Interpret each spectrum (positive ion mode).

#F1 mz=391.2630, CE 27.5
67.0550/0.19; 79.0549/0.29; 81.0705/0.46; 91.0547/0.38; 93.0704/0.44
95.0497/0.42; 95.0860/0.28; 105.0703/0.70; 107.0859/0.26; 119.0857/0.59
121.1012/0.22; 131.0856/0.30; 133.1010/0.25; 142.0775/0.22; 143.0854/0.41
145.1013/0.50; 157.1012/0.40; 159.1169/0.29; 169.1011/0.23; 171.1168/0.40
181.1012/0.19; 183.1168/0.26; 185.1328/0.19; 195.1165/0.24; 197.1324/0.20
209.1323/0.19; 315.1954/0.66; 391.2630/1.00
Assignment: Ion formula probably C27H35O2+. Estimated probability 0.81.
Annotated peaks: 67.0550 C5H7+ | 79.0549 C6H7+ | 81.0705 C6H9+ | 91.0547 C7H7+ | 93.0704 C7H9+ | 95.0497 C6H7O+ | 95.0860 C7H11+ | 105.0703 C8H9+ | 107.0859 C8H11+ | 119.0857 C9H11+ | 121.1012 C9H13+ | 131.0856 C10H11+ | 133.1010 C10H13+ | 142.0775 C11H10+• | 143.0854 C11H11+ | 145.1013 C11H13+ | 157.1012 C12H13+ | 159.1169 C12H15+ | 169.1011 C13H13+ | 171.1168 C13H15+ | 181.1012 C14H13+ | 183.1168 C14H15+ | 185.1328 C14H17+ | 195.1165 C15H15+ | 197.1324 C15H17+ | 209.1323 C16H17+ | 391.2630 precursor

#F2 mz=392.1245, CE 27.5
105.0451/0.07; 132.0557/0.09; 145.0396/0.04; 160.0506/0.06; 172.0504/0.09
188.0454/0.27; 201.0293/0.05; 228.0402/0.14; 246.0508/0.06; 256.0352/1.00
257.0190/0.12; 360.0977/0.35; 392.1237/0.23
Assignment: Ion C21H18N3O5+, likely [M+H]+ of C21H17N3O5; structure open. Estimated probability 0.73.
Annotated peaks: 105.0451 C6H5N2+ | 132.0557 C7H6N3+ | 145.0396 C8H5N2O+ | 160.0506 C8H6N3O+ | 172.0504 C9H6N3O+ | 188.0454 C9H6N3O2+ | 228.0402 C11H6N3O3+ | 246.0508 C11H8N3O4+ | 360.0977 C20H14N3O4+ (loss of CH4O) | 392.1237 precursor

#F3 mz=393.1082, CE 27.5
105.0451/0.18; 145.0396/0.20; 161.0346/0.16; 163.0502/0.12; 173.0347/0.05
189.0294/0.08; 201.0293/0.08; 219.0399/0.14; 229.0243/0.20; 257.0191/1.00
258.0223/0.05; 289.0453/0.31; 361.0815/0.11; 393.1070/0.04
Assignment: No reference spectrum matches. Candidate ion formulas, none certain: C21H17N2O6+, score 0.68. Top candidate: [M+H]+ of C21H16N2O6. If C21H17N2O6+: fragment formulas: 361.0815 C20H13N2O5+, 289.0453 C13H9N2O6+, 219.0399 C10H7N2O4+, 189.0294 C9H5N2O3+, 173.0347 C9H5N2O2+, 163.0502 C8H7N2O2+, 161.0346 C8H5N2O2+, 145.0396 C8H5N2O+, 105.0451 C6H5N2+. Mass differences fit CH4O to 361.0815.

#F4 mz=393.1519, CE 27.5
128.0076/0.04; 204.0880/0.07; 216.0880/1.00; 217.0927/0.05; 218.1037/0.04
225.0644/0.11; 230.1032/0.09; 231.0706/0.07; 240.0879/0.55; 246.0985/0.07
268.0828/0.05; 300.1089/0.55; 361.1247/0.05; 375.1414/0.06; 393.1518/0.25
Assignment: [M+H]+ of C16H20N6O6; best candidate, uncertain: COC(=O)NC(C(=O)OC)C(O)Cc1c(C)nc2n(C)c3nc[nH]c3c(=O)n12. Class: Carboxylic acids and derivatives. Estimated probability 0.66.
Annotated peaks: 204.0880 C9H10N5O+ | 216.0880 C10H10N5O+ | 218.1037 C10H12N5O+ | 300.1089 C14H14N5O3+ (loss of C2H7NO3) | 361.1247 C15H17N6O5+ (loss of CH4O) | 375.1414 C16H19N6O5+ (loss of H2O) | 393.1518 precursor
Candidates for C16H20N6O6 [M+H]+, with the chance of each: COC(=O)NC(C(=O)OC)C(O)Cc1c(C)nc2n(C)c3nc[nH]c3c(=O)n12, p=0.66 | COC(=O)NC(CC(O)c1c(C)nc2n(C)c3nc[nH]c3c(=O)n12)C(=O)OC (in silico), p=0.03 | none of these, p=0.31

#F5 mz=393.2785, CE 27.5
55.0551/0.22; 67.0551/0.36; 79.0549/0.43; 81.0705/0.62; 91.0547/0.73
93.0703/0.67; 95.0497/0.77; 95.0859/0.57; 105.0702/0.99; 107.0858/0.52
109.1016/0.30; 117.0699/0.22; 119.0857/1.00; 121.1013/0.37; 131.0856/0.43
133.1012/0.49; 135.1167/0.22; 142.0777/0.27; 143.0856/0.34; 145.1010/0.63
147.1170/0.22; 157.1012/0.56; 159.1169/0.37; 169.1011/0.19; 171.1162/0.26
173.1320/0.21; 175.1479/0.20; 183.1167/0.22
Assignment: Ion C27H37O2+, likely [M+H]+ of C27H36O2; structure open. Class: Prenol lipids. Estimated probability 0.74.
Annotated peaks: 55.0551 C4H7+ | 67.0551 C5H7+ | 79.0549 C6H7+ | 81.0705 C6H9+ | 91.0547 C7H7+ | 93.0703 C7H9+ | 95.0497 C6H7O+ | 95.0859 C7H11+ | 105.0702 C8H9+ | 107.0858 C8H11+ | 109.1016 C8H13+ | 117.0699 C9H9+ | 119.0857 C9H11+ | 121.1013 C9H13+ | 131.0856 C10H11+ | 133.1012 C10H13+ | 135.1167 C10H15+ | 142.0777 C11H10+• | 143.0856 C11H11+ | 145.1010 C11H13+ | 147.1170 C11H15+ | 157.1012 C12H13+ | 159.1169 C12H15+ | 169.1011 C13H13+ | 171.1162 C13H15+ | 173.1320 C13H17+ | 175.1479 C13H19+ | 183.1167 C14H15+
Candidates for C27H36O2 [M+H]+, with the chance of each: 3-hydroxy-10'-apo-alpha-carotenal, CC(C=CC=O)=CC=CC=C(C)C=CC=C(C)C=CC1C(C)=CC(O)CC1(C)C, p=0.37 | none of these, p=0.63

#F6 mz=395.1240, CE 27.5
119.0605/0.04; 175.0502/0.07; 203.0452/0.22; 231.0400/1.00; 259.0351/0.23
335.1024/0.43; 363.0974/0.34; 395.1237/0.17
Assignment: Ion C21H19N2O6+, likely [M+H]+ of C21H18N2O6; structure open. Estimated probability 0.78.
Annotated peaks: 119.0605 C7H7N2+ | 175.0502 C9H7N2O2+ | 203.0452 C10H7N2O3+ | 231.0400 C11H7N2O4+ | 259.0351 C12H7N2O5+ | 335.1024 C19H15N2O4+ (loss of C2H4O2) | 363.0974 C20H15N2O5+ (loss of CH4O) | 395.1237 precursor

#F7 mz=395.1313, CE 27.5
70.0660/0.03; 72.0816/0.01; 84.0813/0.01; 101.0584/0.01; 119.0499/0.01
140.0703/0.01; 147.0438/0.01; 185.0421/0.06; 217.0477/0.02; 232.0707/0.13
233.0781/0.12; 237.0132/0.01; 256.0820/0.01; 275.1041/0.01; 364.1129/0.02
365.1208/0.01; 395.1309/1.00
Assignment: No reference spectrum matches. No formula scored well. Mass differences fit C6H10O5 to 233.0781. Low-mass fragments fit 84.0813 C5H10N+.

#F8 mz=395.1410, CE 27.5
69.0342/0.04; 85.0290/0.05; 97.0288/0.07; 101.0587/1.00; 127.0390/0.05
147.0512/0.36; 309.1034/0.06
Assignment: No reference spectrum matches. No formula scored well. Low-mass fragments fit 127.0390 C6H7O3+, 97.0288 C5H5O2+.

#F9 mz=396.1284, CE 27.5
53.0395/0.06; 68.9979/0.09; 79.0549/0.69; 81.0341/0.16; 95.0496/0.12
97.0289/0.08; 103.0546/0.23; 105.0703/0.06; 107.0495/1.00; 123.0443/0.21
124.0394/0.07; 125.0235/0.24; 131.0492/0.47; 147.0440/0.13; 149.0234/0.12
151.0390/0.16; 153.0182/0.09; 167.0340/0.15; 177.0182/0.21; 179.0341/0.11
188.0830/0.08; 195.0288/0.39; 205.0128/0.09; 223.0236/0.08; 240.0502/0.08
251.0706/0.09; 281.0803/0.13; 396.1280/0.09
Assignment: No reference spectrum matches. Candidate ion formulas, none certain: C18H22NO9+, score 0.78. Top candidate: [M+NH4]+ of C18H18O9. If C18H22NO9+: fragments: 281.0803 C17H13O4+, 251.0706 C16H11O3+, 240.0502 C10H10NO6+, 223.0236 C10H7O6+, 195.0288 C9H7O5+, 179.0341 C9H7O4+, 177.0182 C9H5O4+, 167.0340 C8H7O4+, 153.0182 C7H5O4+, 151.0390 C8H7O3+, 149.0234 C8H5O3+, 147.0440 C9H7O2+, 131.0492 C9H7O+, 125.0235 C6H5O3+, 123.0443 C7H7O2+, 107.0495 C7H7O+, 105.0703 C8H9+, 103.0546 C8H7+, 97.0289 C5H5O2+, 95.0496 C6H7O+, 81.0341 C5H5O+, 79.0549 C6H7+, 68.9979 C3HO2+, 53.0395 C4H5+.

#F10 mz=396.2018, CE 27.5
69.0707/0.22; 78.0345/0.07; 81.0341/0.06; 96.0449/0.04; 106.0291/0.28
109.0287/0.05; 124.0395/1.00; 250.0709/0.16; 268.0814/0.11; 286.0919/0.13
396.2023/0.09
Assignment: Ion formula probably C20H30NO7+. Estimated probability 0.81.
Annotated peaks: 69.0707 C5H9+ | 78.0345 C5H4N+ | 81.0341 C5H5O+ | 96.0449 C5H6NO+ | 106.0291 C6H4NO+ | 109.0287 C6H5O2+ | 124.0395 C6H6NO2+ | 250.0709 C12H12NO5+ | 268.0814 C12H14NO6+ | 286.0919 C12H16NO7+ | 396.2023 precursor
Candidates for C20H29NO7 [M+H]+, with the chance of each: CCC(C)C(=O)CC(COC(=O)COCCOC)COC(=O)c1cccnc1, p=0.14 | none of these, p=0.86

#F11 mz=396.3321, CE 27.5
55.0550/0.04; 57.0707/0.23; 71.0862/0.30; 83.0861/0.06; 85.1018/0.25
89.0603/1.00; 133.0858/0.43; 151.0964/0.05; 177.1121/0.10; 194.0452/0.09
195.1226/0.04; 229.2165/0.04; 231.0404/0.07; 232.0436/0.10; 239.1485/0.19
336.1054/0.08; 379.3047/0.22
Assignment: Tentatively 2-[2-[2-[2-(2-decoxyethoxy)ethoxy]ethoxy]ethoxy]ethanol, CCCCCCCCCCOCCOCCOCCOCCOCCO or a related isomer (C20H42O6, [M+NH4]+). Class: Organooxygen compounds. Estimated probability 0.51.
Annotated peaks: 55.0550 C4H7+ | 57.0707 C4H9+ | 71.0862 C5H11+ | 83.0861 C6H11+ | 85.1018 C6H13+ | 89.0603 C4H9O2+ | 133.0858 C6H13O3+ | 151.0964 C6H15O4+ | 177.1121 C8H17O4+ | 195.1226 C8H19O5+ | 239.1485 C10H23O6+ | 379.3047 C20H43O6+ (loss of NH3)
Candidates for C20H42O6 [M+NH4]+, with the chance of each: 2-[2-[2-[2-(2-decoxyethoxy)ethoxy]ethoxy]ethoxy]ethanol, CCCCCCCCCCOCCOCCOCCOCCOCCO, p=0.51 | CCCCC(C)CCCCOCCOCCOCCOCCOCCO, p=0.06 | CCCCCCC(C)CCOCCOCCOCCOCCOCCO, p=0.05 | CC(C)CCCCCCCOCCOCCOCCOCCOCCO, p=0.04 | CCCCCC(C)CCCOCCOCCOCCOCCOCCO, p=0.04 | none of these, p=0.30

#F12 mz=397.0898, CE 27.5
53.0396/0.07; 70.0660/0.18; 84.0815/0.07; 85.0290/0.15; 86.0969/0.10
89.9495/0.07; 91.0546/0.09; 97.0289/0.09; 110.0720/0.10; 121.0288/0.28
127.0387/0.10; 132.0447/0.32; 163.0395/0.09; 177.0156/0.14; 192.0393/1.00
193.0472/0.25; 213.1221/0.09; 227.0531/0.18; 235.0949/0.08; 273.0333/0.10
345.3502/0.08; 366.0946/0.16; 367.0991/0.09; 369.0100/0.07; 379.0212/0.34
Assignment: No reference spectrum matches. No formula scored well. Low-mass fragments fit 127.0387 C6H7O3+, 97.0289 C5H5O2+, 91.0546 C7H7+, 86.0969 C5H12N+, 85.0290 C4H5O2+.

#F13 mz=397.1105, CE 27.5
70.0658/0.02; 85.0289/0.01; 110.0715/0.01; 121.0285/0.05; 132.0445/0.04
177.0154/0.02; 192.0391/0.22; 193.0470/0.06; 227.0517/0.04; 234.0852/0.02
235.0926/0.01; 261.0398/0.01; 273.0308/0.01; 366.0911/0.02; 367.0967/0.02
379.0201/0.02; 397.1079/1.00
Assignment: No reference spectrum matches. No formula scored well. Low-mass fragments fit 70.0658 C4H8N+.

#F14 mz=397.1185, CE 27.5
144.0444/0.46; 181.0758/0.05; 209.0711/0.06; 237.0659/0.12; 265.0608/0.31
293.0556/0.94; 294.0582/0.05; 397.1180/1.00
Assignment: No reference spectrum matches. Candidate ion formulas, none certain: C24H17N2O4+, score 0.63. Top candidate: [M+H]+ of C24H16N2O4. If C24H17N2O4+: peaks explained: 293.0556 C16H9N2O4+, 265.0608 C15H9N2O3+, 237.0659 C14H9N2O2+, 209.0711 C13H9N2O+, 181.0758 C12H9N2+, 144.0444 C9H6NO+.

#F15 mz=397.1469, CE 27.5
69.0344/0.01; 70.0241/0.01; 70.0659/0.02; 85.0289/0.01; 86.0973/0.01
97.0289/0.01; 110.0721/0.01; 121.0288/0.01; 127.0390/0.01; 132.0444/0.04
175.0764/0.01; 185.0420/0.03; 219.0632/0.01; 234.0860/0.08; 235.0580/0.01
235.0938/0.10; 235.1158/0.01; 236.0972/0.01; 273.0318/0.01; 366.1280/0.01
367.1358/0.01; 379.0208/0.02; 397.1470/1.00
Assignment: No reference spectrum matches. No formula scored well. Mass differences fit C6H10O5 to 235.0938. Low-mass fragments fit 127.0390 C6H7O3+, 97.0289 C5H5O2+, 85.0289 C4H5O2+.

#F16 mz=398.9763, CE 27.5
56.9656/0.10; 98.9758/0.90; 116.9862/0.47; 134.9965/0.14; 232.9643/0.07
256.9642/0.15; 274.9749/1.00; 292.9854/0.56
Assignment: Likely inorganic or metal-containing ion. Estimated probability 0.80.

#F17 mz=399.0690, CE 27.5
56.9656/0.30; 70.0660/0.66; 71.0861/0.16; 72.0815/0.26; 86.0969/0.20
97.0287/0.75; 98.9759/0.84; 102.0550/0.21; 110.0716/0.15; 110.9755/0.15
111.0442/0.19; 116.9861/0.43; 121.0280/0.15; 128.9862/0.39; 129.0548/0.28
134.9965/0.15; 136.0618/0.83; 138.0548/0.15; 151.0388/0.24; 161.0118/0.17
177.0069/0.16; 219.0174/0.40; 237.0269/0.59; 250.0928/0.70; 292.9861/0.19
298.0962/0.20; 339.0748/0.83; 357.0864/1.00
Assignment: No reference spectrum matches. No formula scored well. Low-mass fragments fit 138.0548 C7H8NO2+, 136.0618 C5H6N5+, 129.0548 C6H9O3+, 111.0442 C6H7O2+, 110.0716 C5H8N3+, 102.0550 C4H8NO2+, 97.0287 C5H5O2+, 86.0969 C5H12N+, 71.0861 C5H11+. Commonly read as 136.0618 (protonated adenine), 86.0969 (leucine or isoleucine immonium), though other structures fit.

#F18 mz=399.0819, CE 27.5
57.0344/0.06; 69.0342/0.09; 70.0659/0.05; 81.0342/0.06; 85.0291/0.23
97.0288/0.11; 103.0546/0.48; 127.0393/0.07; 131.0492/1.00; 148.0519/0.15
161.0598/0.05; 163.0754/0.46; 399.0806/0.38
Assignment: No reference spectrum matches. Candidate ion formulas, none certain: C19H15N2O8+, score 0.46. Low-mass fragments fit 127.0393 C6H7O3+, 103.0546 C8H7+, 97.0288 C5H5O2+, 85.0291 C4H5O2+.

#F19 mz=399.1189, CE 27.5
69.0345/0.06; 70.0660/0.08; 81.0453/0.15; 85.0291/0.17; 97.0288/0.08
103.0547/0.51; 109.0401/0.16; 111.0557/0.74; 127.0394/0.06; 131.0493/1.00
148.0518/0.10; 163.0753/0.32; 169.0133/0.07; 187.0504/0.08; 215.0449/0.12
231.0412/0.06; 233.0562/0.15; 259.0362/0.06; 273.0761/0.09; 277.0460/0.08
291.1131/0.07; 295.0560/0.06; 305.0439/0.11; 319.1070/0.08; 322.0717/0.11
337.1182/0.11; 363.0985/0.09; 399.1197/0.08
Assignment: Ion C20H19N2O7+, likely [M+H]+ of C20H18N2O7; structure open. Estimated probability 0.79.
Annotated peaks: 69.0345 C4H5O+ | 70.0660 C4H8N+ | 81.0453 C4H5N2+ | 85.0291 C4H5O2+ | 97.0288 C5H5O2+ | 103.0547 C8H7+ | 109.0401 C5H5N2O+ | 111.0557 C5H7N2O+ | 127.0394 C6H7O3+ | 131.0493 C9H7O+ | 148.0518 C9H8O2+• | 163.0753 C10H11O2+ | 169.0133 C7H5O5+ | 187.0504 C10H7N2O2+ | 215.0449 C11H7N2O3+ | 231.0412 C11H7N2O4+ | 233.0562 C11H9N2O4+ | 259.0362 C12H7N2O5+ | 273.0761 C15H13O5+ | 277.0460 C12H9N2O6+ | 291.1131 C18H15N2O2+ | 295.0560 C12H11N2O7+ | 322.0717 C18H12NO5+ (loss of C2H7NO2) | 337.1182 C19H17N2O4+ (loss of CH2O3) | 363.0985 C20H15N2O5+ (loss of 2 H2O) | 399.1197 precursor

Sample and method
Source given for the study: Scutellaria barbata
MS platform: Q Exactive
Data set: Reference metabolome of Scutellaria barbata, several tissues, redundant spectra removed
